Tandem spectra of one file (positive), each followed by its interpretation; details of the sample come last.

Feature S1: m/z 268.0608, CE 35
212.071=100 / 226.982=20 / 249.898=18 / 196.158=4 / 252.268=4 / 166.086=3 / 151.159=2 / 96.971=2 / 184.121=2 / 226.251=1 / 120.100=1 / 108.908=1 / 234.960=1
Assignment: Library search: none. Candidate ion formulas, none certain: C15H10NO4+, score 0.34. RT = 1077 s

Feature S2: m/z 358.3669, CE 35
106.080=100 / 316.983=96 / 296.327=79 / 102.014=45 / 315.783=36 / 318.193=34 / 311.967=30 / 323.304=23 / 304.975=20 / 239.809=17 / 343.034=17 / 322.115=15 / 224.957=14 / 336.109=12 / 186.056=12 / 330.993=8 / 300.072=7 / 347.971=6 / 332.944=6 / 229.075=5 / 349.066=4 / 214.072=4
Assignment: Ion formula C22H48NO2+; adduct and structure open. This scan alone may not settle the call. Some main peaks are unassigned, so the spectrum may be mixed. RT = 1097 s

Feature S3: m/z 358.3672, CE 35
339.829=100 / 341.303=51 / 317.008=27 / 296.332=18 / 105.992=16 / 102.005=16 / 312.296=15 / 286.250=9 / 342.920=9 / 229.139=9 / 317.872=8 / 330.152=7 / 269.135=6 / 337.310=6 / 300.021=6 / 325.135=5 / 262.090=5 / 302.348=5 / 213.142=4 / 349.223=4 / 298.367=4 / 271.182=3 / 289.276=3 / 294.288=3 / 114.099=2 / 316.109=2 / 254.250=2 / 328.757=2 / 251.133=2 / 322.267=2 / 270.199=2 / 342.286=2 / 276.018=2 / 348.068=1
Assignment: Best ion formula, uncertain: C22H48NO2+. Some main peaks are unassigned, so the spectrum may be mixed. RT = 1101 s

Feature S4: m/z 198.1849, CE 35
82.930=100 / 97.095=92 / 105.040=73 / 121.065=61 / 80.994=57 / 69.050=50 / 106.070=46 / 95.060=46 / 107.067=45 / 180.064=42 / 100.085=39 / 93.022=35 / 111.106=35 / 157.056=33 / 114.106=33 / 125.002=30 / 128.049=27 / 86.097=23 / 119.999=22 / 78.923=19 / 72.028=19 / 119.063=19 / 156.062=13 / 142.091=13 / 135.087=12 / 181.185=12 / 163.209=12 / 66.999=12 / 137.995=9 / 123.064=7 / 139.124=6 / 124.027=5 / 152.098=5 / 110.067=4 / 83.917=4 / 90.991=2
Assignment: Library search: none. Formula: undetermined. Fragments with one fitting formula: 86.097 C5H12N+. RT = 1102 s

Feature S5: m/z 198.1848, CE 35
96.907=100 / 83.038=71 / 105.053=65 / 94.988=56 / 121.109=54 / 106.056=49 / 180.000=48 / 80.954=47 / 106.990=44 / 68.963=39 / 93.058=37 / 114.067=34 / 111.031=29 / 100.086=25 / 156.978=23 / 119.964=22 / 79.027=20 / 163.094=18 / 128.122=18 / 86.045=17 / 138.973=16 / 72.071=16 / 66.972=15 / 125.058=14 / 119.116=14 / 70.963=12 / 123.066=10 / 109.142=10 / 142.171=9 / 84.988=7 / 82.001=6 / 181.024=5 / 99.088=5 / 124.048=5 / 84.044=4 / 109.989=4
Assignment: Best ion formula, uncertain: C12H24NO+. Some main peaks are unassigned, so the spectrum may be mixed. The spectrum may be mixed. RT = 1107 s

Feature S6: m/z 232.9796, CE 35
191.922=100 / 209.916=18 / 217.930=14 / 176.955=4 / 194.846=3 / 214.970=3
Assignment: Likely inorganic or metal-containing ion. This scan alone may not settle the call. (p = 0.78). RT = 1114 s

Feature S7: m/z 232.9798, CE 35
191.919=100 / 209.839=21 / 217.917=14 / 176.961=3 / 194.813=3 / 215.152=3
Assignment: Likely inorganic or metal-containing ion. (p = 0.80). RT = 1116 s

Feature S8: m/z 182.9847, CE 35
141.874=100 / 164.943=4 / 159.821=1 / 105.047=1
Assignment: Likely inorganic or metal-containing ion. (p = 0.65) The spectrum may be mixed. RT = 1124 s

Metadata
MS platform: LTQ-FT (Thermo Fisher Scientific)
Run details: blank or medium control
Title: LC-MS analysis of parsley
Repository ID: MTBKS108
